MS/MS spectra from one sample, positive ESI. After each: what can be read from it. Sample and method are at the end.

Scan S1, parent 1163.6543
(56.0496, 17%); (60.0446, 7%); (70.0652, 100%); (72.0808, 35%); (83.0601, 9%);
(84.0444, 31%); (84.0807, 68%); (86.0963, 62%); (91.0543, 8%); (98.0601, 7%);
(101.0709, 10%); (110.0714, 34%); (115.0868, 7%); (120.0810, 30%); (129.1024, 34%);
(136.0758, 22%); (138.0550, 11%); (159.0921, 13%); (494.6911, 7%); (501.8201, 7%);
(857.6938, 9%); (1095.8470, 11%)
Fragments with one fitting formula: 159.0921 C10H11N2+, 138.0550 C7H8NO2+, 115.0868 C5H11N2O+, 110.0714 C5H8N3+, 101.0709 C4H9N2O+, 98.0601 C5H8NO+, 91.0543 C7H7+, 86.0963 C5H12N+, 84.0807 C5H10N+, 84.0444 C4H6NO+, 83.0601 C4H7N2+, 72.0808 C4H10N+, 70.0652 C4H8N+, 60.0446 C2H6NO+, 56.0496 C3H6N+. Possible markers: 110.0714 (histidine immonium), 86.0963 (leucine or isoleucine immonium), 84.0807 (lysine or pipecolate immonium). Elutes at 335 s.

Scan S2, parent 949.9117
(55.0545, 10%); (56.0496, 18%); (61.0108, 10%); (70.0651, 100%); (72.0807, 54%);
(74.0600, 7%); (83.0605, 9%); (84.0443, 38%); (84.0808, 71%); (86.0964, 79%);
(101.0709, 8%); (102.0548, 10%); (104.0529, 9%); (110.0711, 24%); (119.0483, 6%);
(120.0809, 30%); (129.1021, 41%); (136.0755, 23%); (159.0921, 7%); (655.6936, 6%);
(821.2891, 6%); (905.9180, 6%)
Fragments with one fitting formula: 159.0921 C10H11N2+, 110.0711 C5H8N3+, 102.0548 C4H8NO2+, 101.0709 C4H9N2O+, 86.0964 C5H12N+, 84.0808 C5H10N+, 84.0443 C4H6NO+, 83.0605 C4H7N2+, 74.0600 C3H8NO+, 72.0807 C4H10N+, 70.0651 C4H8N+, 56.0496 C3H6N+, 55.0545 C4H7+. Possible markers: 110.0711 (histidine immonium), 86.0964 (leucine or isoleucine immonium), 84.0808 (lysine or pipecolate immonium). Elutes at 336 s.

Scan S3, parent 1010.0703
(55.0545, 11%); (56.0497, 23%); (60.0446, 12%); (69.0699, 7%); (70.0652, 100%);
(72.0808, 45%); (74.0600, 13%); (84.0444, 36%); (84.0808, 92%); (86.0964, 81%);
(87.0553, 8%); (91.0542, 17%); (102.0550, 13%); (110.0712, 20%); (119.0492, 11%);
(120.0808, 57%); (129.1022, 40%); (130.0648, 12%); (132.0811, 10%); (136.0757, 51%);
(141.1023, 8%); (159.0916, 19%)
Fragments with one fitting formula: 159.0916 C10H11N2+, 141.1023 C7H13N2O+, 132.0811 C9H10N+, 130.0648 C9H8N+, 110.0712 C5H8N3+, 102.0550 C4H8NO2+, 91.0542 C7H7+, 87.0553 C3H7N2O+, 86.0964 C5H12N+, 84.0808 C5H10N+, 84.0444 C4H6NO+, 74.0600 C3H8NO+, 72.0808 C4H10N+, 70.0652 C4H8N+, 69.0699 C5H9+, 60.0446 C2H6NO+, 56.0497 C3H6N+, 55.0545 C4H7+. Possible markers: 159.0916 (tryptophan immonium), 110.0712 (histidine immonium), 91.0542 (benzyl or tropylium). Elutes at 336 s.

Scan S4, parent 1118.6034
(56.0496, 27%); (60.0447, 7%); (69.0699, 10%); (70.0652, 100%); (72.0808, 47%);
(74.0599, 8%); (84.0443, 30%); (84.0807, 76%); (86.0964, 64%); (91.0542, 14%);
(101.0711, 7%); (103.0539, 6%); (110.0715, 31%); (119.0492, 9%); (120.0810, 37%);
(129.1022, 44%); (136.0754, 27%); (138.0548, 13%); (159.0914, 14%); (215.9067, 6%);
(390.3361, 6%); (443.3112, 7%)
Fragments with one fitting formula: 159.0914 C10H11N2+, 138.0548 C7H8NO2+, 110.0715 C5H8N3+, 103.0539 C8H7+, 101.0711 C4H9N2O+, 91.0542 C7H7+, 86.0964 C5H12N+, 84.0807 C5H10N+, 84.0443 C4H6NO+, 74.0599 C3H8NO+, 72.0808 C4H10N+, 70.0652 C4H8N+, 69.0699 C5H9+, 60.0447 C2H6NO+, 56.0496 C3H6N+. Possible markers: 110.0715 (histidine immonium), 86.0964 (leucine or isoleucine immonium), 84.0807 (lysine or pipecolate immonium). Elutes at 337 s.

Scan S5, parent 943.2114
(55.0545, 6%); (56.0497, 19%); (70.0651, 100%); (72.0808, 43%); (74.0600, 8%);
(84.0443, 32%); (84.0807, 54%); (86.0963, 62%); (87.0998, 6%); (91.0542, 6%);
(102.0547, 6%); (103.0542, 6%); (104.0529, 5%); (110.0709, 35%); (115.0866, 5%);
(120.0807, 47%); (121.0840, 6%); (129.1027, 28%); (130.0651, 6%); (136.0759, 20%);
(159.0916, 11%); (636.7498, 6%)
Fragments with one fitting formula: 159.0916 C10H11N2+, 130.0651 C9H8N+, 115.0866 C5H11N2O+, 110.0709 C5H8N3+, 103.0542 C8H7+, 102.0547 C4H8NO2+, 91.0542 C7H7+, 86.0963 C5H12N+, 84.0807 C5H10N+, 84.0443 C4H6NO+, 74.0600 C3H8NO+, 72.0808 C4H10N+, 70.0651 C4H8N+, 56.0497 C3H6N+, 55.0545 C4H7+. Possible markers: 110.0709 (histidine immonium), 86.0963 (leucine or isoleucine immonium), 84.0807 (lysine or pipecolate immonium). Elutes at 338 s.

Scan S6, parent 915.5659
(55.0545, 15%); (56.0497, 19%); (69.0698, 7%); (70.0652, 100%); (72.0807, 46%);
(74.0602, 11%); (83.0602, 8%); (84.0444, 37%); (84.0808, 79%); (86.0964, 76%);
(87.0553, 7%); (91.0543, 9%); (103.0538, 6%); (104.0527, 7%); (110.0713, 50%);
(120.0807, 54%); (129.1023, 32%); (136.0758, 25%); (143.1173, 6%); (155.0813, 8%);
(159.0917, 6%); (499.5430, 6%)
Fragments with one fitting formula: 159.0917 C10H11N2+, 155.0813 C7H11N2O2+, 110.0713 C5H8N3+, 103.0538 C8H7+, 91.0543 C7H7+, 87.0553 C3H7N2O+, 86.0964 C5H12N+, 84.0808 C5H10N+, 84.0444 C4H6NO+, 83.0602 C4H7N2+, 74.0602 C3H8NO+, 72.0807 C4H10N+, 70.0652 C4H8N+, 69.0698 C5H9+, 56.0497 C3H6N+, 55.0545 C4H7+. Possible markers: 110.0713 (histidine immonium), 86.0964 (leucine or isoleucine immonium), 84.0808 (lysine or pipecolate immonium). Elutes at 340 s.

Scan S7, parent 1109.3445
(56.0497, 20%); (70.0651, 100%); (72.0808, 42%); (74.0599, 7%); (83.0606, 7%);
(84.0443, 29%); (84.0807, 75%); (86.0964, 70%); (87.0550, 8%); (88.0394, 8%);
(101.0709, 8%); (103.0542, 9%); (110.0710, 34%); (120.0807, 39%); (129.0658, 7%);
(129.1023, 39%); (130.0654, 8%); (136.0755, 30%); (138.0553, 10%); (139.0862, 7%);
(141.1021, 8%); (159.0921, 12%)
Fragments with one fitting formula: 159.0921 C10H11N2+, 141.1021 C7H13N2O+, 138.0553 C7H8NO2+, 130.0654 C9H8N+, 129.0658 C5H9N2O2+, 110.0710 C5H8N3+, 103.0542 C8H7+, 101.0709 C4H9N2O+, 88.0394 C3H6NO2+, 87.0550 C3H7N2O+, 86.0964 C5H12N+, 84.0807 C5H10N+, 84.0443 C4H6NO+, 83.0606 C4H7N2+, 74.0599 C3H8NO+, 72.0808 C4H10N+, 70.0651 C4H8N+, 56.0497 C3H6N+. Possible markers: 110.0710 (histidine immonium), 86.0964 (leucine or isoleucine immonium), 84.0807 (lysine or pipecolate immonium). Elutes at 340 s.

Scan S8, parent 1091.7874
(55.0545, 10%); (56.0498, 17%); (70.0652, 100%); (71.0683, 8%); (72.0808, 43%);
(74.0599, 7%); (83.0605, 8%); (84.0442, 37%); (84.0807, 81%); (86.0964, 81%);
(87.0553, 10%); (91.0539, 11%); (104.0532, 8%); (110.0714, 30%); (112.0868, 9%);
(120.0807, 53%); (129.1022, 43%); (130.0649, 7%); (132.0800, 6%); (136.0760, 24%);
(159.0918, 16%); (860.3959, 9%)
Fragments with one fitting formula: 159.0918 C10H11N2+, 130.0649 C9H8N+, 112.0868 C5H10N3+, 110.0714 C5H8N3+, 91.0539 C7H7+, 87.0553 C3H7N2O+, 86.0964 C5H12N+, 84.0807 C5H10N+, 84.0442 C4H6NO+, 83.0605 C4H7N2+, 74.0599 C3H8NO+, 72.0808 C4H10N+, 70.0652 C4H8N+, 56.0498 C3H6N+, 55.0545 C4H7+. Possible markers: 159.0918 (tryptophan immonium), 110.0714 (histidine immonium), 86.0964 (leucine or isoleucine immonium). Elutes at 341 s.

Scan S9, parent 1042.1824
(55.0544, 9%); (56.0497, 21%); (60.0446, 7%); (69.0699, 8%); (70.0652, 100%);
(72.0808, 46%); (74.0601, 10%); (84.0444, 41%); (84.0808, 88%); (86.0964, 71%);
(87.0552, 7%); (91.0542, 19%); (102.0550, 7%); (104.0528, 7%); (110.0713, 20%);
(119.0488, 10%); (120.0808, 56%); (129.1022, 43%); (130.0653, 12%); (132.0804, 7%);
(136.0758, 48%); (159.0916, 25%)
Fragments with one fitting formula: 159.0916 C10H11N2+, 132.0804 C9H10N+, 130.0653 C9H8N+, 110.0713 C5H8N3+, 102.0550 C4H8NO2+, 91.0542 C7H7+, 87.0552 C3H7N2O+, 86.0964 C5H12N+, 84.0808 C5H10N+, 84.0444 C4H6NO+, 74.0601 C3H8NO+, 72.0808 C4H10N+, 70.0652 C4H8N+, 69.0699 C5H9+, 60.0446 C2H6NO+, 56.0497 C3H6N+, 55.0544 C4H7+. Possible markers: 159.0916 (tryptophan immonium), 110.0713 (histidine immonium), 91.0542 (benzyl or tropylium). Elutes at 341 s.

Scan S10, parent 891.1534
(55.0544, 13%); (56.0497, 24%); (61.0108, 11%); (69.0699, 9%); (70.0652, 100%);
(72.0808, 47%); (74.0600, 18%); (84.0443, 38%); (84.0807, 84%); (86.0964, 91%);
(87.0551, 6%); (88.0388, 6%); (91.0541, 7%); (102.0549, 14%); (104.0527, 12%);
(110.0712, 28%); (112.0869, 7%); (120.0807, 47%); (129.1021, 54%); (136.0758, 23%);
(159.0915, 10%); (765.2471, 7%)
Fragments with one fitting formula: 159.0915 C10H11N2+, 112.0869 C5H10N3+, 110.0712 C5H8N3+, 102.0549 C4H8NO2+, 91.0541 C7H7+, 88.0388 C3H6NO2+, 87.0551 C3H7N2O+, 86.0964 C5H12N+, 84.0807 C5H10N+, 84.0443 C4H6NO+, 74.0600 C3H8NO+, 72.0808 C4H10N+, 70.0652 C4H8N+, 69.0699 C5H9+, 56.0497 C3H6N+, 55.0544 C4H7+. Possible markers: 110.0712 (histidine immonium), 86.0964 (leucine or isoleucine immonium), 84.0807 (lysine or pipecolate immonium). Elutes at 341 s.

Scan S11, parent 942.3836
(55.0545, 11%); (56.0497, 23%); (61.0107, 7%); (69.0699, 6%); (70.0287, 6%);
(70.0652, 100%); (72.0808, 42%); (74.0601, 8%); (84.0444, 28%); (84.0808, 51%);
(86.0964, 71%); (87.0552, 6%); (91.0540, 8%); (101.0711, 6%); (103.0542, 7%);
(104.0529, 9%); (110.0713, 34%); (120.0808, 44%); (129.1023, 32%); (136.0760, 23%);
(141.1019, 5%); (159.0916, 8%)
Fragments with one fitting formula: 159.0916 C10H11N2+, 141.1019 C7H13N2O+, 110.0713 C5H8N3+, 103.0542 C8H7+, 101.0711 C4H9N2O+, 91.0540 C7H7+, 87.0552 C3H7N2O+, 86.0964 C5H12N+, 84.0808 C5H10N+, 84.0444 C4H6NO+, 74.0601 C3H8NO+, 72.0808 C4H10N+, 70.0652 C4H8N+, 70.0287 C3H4NO+, 69.0699 C5H9+, 56.0497 C3H6N+, 55.0545 C4H7+. Possible markers: 110.0713 (histidine immonium), 86.0964 (leucine or isoleucine immonium), 84.0808 (lysine or pipecolate immonium). Elutes at 342 s.

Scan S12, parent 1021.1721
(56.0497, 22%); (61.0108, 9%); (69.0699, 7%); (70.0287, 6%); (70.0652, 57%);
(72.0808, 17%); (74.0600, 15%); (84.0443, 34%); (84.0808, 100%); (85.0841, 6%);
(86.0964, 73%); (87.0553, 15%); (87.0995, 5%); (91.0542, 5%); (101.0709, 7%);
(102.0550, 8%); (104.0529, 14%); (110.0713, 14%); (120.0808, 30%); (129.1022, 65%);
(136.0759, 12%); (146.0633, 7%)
Fragments with one fitting formula: 110.0713 C5H8N3+, 102.0550 C4H8NO2+, 101.0709 C4H9N2O+, 91.0542 C7H7+, 87.0553 C3H7N2O+, 86.0964 C5H12N+, 84.0808 C5H10N+, 84.0443 C4H6NO+, 74.0600 C3H8NO+, 72.0808 C4H10N+, 70.0652 C4H8N+, 70.0287 C3H4NO+, 69.0699 C5H9+, 56.0497 C3H6N+. Possible markers: 86.0964 (leucine or isoleucine immonium), 84.0808 (lysine or pipecolate immonium), 84.0443 (glutamate or glutamine fragment). Elutes at 342 s.

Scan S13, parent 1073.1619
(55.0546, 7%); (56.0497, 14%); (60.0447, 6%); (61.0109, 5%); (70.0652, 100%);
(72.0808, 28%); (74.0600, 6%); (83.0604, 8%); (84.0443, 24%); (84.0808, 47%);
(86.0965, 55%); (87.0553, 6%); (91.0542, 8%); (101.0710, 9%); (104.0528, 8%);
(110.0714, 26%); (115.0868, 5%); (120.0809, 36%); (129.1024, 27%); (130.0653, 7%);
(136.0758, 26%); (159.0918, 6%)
Fragments with one fitting formula: 159.0918 C10H11N2+, 130.0653 C9H8N+, 115.0868 C5H11N2O+, 110.0714 C5H8N3+, 101.0710 C4H9N2O+, 91.0542 C7H7+, 87.0553 C3H7N2O+, 86.0965 C5H12N+, 84.0808 C5H10N+, 84.0443 C4H6NO+, 83.0604 C4H7N2+, 74.0600 C3H8NO+, 72.0808 C4H10N+, 70.0652 C4H8N+, 60.0447 C2H6NO+, 56.0497 C3H6N+, 55.0546 C4H7+. Possible markers: 110.0714 (histidine immonium), 86.0965 (leucine or isoleucine immonium), 84.0808 (lysine or pipecolate immonium). Elutes at 342 s.

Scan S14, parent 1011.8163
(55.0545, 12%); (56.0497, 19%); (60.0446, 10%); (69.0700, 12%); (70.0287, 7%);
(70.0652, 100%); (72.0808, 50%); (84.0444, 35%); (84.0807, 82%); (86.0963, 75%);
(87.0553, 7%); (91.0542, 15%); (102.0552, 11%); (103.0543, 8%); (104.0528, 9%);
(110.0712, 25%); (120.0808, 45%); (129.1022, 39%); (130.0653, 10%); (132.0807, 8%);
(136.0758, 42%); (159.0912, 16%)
Fragments with one fitting formula: 159.0912 C10H11N2+, 132.0807 C9H10N+, 130.0653 C9H8N+, 110.0712 C5H8N3+, 103.0543 C8H7+, 102.0552 C4H8NO2+, 91.0542 C7H7+, 87.0553 C3H7N2O+, 86.0963 C5H12N+, 84.0807 C5H10N+, 84.0444 C4H6NO+, 72.0808 C4H10N+, 70.0652 C4H8N+, 70.0287 C3H4NO+, 69.0700 C5H9+, 60.0446 C2H6NO+, 56.0497 C3H6N+, 55.0545 C4H7+. Possible markers: 159.0912 (tryptophan immonium), 110.0712 (histidine immonium), 91.0542 (benzyl or tropylium). Elutes at 344 s.

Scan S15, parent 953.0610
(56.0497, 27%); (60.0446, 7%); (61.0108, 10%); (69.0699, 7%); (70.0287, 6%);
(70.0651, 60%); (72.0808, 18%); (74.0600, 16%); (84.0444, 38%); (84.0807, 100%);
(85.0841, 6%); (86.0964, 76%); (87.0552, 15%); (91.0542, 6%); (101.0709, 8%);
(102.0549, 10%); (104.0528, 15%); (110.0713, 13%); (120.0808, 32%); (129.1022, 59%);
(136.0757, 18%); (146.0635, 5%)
Fragments with one fitting formula: 110.0713 C5H8N3+, 102.0549 C4H8NO2+, 101.0709 C4H9N2O+, 91.0542 C7H7+, 87.0552 C3H7N2O+, 86.0964 C5H12N+, 84.0807 C5H10N+, 84.0444 C4H6NO+, 74.0600 C3H8NO+, 72.0808 C4H10N+, 70.0651 C4H8N+, 70.0287 C3H4NO+, 69.0699 C5H9+, 60.0446 C2H6NO+, 56.0497 C3H6N+. Possible markers: 86.0964 (leucine or isoleucine immonium), 84.0807 (lysine or pipecolate immonium), 84.0444 (glutamate or glutamine fragment). Elutes at 344 s.

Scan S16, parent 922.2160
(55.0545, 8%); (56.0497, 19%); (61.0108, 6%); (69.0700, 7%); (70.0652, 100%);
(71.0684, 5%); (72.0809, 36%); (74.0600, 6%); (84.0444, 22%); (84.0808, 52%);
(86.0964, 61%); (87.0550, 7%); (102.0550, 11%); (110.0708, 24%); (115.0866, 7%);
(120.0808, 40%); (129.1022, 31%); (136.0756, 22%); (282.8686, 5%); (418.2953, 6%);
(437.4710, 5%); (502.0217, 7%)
Fragments with one fitting formula: 115.0866 C5H11N2O+, 110.0708 C5H8N3+, 102.0550 C4H8NO2+, 87.0550 C3H7N2O+, 86.0964 C5H12N+, 84.0808 C5H10N+, 84.0444 C4H6NO+, 74.0600 C3H8NO+, 72.0809 C4H10N+, 70.0652 C4H8N+, 69.0700 C5H9+, 56.0497 C3H6N+, 55.0545 C4H7+. Possible markers: 110.0708 (histidine immonium), 86.0964 (leucine or isoleucine immonium), 84.0808 (lysine or pipecolate immonium). Elutes at 345 s.

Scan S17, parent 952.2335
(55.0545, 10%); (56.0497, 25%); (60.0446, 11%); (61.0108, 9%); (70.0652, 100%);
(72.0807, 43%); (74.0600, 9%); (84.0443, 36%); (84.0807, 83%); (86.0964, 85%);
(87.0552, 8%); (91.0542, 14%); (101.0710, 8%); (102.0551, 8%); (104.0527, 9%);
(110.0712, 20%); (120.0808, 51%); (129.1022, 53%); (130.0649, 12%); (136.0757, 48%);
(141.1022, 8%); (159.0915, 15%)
Fragments with one fitting formula: 159.0915 C10H11N2+, 141.1022 C7H13N2O+, 130.0649 C9H8N+, 110.0712 C5H8N3+, 102.0551 C4H8NO2+, 101.0710 C4H9N2O+, 91.0542 C7H7+, 87.0552 C3H7N2O+, 86.0964 C5H12N+, 84.0807 C5H10N+, 84.0443 C4H6NO+, 74.0600 C3H8NO+, 72.0807 C4H10N+, 70.0652 C4H8N+, 60.0446 C2H6NO+, 56.0497 C3H6N+, 55.0545 C4H7+. Possible markers: 110.0712 (histidine immonium), 86.0964 (leucine or isoleucine immonium), 84.0807 (lysine or pipecolate immonium). Elutes at 346 s.

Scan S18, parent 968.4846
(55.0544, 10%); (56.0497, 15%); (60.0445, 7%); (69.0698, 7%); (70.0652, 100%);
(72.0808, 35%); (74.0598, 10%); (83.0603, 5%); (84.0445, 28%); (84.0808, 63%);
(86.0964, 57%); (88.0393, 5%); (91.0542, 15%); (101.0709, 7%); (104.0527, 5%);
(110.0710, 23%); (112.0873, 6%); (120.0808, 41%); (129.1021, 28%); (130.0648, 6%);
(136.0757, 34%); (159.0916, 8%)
Fragments with one fitting formula: 159.0916 C10H11N2+, 130.0648 C9H8N+, 110.0710 C5H8N3+, 101.0709 C4H9N2O+, 91.0542 C7H7+, 86.0964 C5H12N+, 84.0808 C5H10N+, 84.0445 C4H6NO+, 83.0603 C4H7N2+, 74.0598 C3H8NO+, 72.0808 C4H10N+, 70.0652 C4H8N+, 69.0698 C5H9+, 60.0445 C2H6NO+, 56.0497 C3H6N+, 55.0544 C4H7+. Possible markers: 110.0710 (histidine immonium), 91.0542 (benzyl or tropylium), 86.0964 (leucine or isoleucine immonium). Elutes at 348 s.

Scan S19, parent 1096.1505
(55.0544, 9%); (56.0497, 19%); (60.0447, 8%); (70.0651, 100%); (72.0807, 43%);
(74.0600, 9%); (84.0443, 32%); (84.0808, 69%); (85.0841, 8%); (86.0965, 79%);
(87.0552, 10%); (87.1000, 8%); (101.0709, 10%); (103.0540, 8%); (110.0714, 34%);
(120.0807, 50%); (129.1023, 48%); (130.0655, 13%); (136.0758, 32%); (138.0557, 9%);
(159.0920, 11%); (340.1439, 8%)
Fragments with one fitting formula: 159.0920 C10H11N2+, 130.0655 C9H8N+, 110.0714 C5H8N3+, 103.0540 C8H7+, 101.0709 C4H9N2O+, 87.0552 C3H7N2O+, 86.0965 C5H12N+, 84.0808 C5H10N+, 84.0443 C4H6NO+, 74.0600 C3H8NO+, 72.0807 C4H10N+, 70.0651 C4H8N+, 60.0447 C2H6NO+, 56.0497 C3H6N+, 55.0544 C4H7+. Possible markers: 110.0714 (histidine immonium), 86.0965 (leucine or isoleucine immonium), 84.0808 (lysine or pipecolate immonium). Elutes at 349 s.

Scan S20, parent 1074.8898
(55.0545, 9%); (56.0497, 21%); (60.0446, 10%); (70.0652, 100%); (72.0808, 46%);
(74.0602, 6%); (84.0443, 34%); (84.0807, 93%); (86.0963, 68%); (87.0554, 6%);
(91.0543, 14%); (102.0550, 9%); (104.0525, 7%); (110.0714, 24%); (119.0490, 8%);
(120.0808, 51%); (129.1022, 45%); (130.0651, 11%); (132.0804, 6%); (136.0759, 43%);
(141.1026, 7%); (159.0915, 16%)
Fragments with one fitting formula: 159.0915 C10H11N2+, 141.1026 C7H13N2O+, 132.0804 C9H10N+, 130.0651 C9H8N+, 110.0714 C5H8N3+, 102.0550 C4H8NO2+, 91.0543 C7H7+, 87.0554 C3H7N2O+, 86.0963 C5H12N+, 84.0807 C5H10N+, 84.0443 C4H6NO+, 74.0602 C3H8NO+, 72.0808 C4H10N+, 70.0652 C4H8N+, 60.0446 C2H6NO+, 56.0497 C3H6N+, 55.0545 C4H7+. Possible markers: 159.0915 (tryptophan immonium), 110.0714 (histidine immonium), 86.0963 (leucine or isoleucine immonium). Elutes at 350 s.

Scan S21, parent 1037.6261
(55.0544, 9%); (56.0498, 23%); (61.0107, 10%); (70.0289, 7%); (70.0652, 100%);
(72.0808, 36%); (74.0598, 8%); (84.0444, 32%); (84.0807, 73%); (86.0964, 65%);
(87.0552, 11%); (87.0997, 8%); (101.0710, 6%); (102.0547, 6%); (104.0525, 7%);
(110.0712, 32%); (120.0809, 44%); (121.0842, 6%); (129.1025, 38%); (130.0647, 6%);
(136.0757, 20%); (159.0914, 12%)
Fragments with one fitting formula: 159.0914 C10H11N2+, 130.0647 C9H8N+, 110.0712 C5H8N3+, 102.0547 C4H8NO2+, 101.0710 C4H9N2O+, 87.0552 C3H7N2O+, 86.0964 C5H12N+, 84.0807 C5H10N+, 84.0444 C4H6NO+, 74.0598 C3H8NO+, 72.0808 C4H10N+, 70.0652 C4H8N+, 70.0289 C3H4NO+, 56.0498 C3H6N+, 55.0544 C4H7+. Possible markers: 110.0712 (histidine immonium), 86.0964 (leucine or isoleucine immonium), 84.0807 (lysine or pipecolate immonium). Elutes at 350 s.

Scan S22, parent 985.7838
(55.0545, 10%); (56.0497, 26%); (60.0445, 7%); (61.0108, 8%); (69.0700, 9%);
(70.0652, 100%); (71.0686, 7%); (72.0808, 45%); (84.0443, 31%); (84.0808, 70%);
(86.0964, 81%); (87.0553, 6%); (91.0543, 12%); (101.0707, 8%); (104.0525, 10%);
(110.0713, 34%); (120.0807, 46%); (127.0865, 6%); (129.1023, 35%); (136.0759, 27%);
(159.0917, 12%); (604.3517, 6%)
Fragments with one fitting formula: 159.0917 C10H11N2+, 127.0865 C6H11N2O+, 110.0713 C5H8N3+, 101.0707 C4H9N2O+, 91.0543 C7H7+, 87.0553 C3H7N2O+, 86.0964 C5H12N+, 84.0808 C5H10N+, 84.0443 C4H6NO+, 72.0808 C4H10N+, 70.0652 C4H8N+, 69.0700 C5H9+, 60.0445 C2H6NO+, 56.0497 C3H6N+, 55.0545 C4H7+. Possible markers: 110.0713 (histidine immonium), 86.0964 (leucine or isoleucine immonium), 84.0808 (lysine or pipecolate immonium). Elutes at 350 s.

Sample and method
Organism: Mus musculus
Mass spectrometer: Q Exactive
Study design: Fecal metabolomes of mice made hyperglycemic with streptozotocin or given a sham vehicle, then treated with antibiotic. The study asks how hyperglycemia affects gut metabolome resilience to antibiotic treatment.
Strain: C57BL/6J
Material: feces
Method: Q Exactive
Dataset: Hyperglycemic Gut Antibiotic Resilience
Keywords: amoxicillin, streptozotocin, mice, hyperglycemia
